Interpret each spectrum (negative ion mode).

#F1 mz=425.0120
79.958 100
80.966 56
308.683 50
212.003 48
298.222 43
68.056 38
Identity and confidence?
Best ion formula, uncertain: C16H13N2O8S2-. Eluted at 279 s. CE 53.
Peak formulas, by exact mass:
  80.966 HO3S-
  212.003 C8H6NO4S-

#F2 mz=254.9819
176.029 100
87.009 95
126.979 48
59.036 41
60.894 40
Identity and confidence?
The ion is C6H7O9S-. This scan alone may not settle the call. Much of the strong signal is not assigned to this ion. Eluted at 289 s. CE 53.

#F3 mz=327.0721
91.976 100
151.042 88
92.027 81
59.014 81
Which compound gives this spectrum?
C14H15O9-; most likely C14H16O9 as [M-H]-. No structure assigned. Eluted at 286 s. CE 53.
Peak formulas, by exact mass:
  59.014 C2H3O2-
  92.027 C6H4O-•
Ranked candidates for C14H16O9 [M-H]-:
  8% COC(=O)c1ccc(OC2OC(C(=O)O)C(O)C(O)C2O)cc1 (in silico)
  3% COC(=O)c1cccc(OC2OC(C(=O)O)C(O)C(O)C2O)c1 (in silico)
  89% not listed

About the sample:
Organism or sample type: Rattus norvegicus
MS platform: Thermo Q Exactive Orbitrap
Study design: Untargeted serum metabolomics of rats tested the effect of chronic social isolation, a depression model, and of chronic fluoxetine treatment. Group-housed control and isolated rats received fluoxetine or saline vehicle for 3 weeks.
Material: serum
Time: 3 weeks treatment
Dose: 15 mg/kg/day
Health: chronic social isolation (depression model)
Treatment: fluoxetine
Project: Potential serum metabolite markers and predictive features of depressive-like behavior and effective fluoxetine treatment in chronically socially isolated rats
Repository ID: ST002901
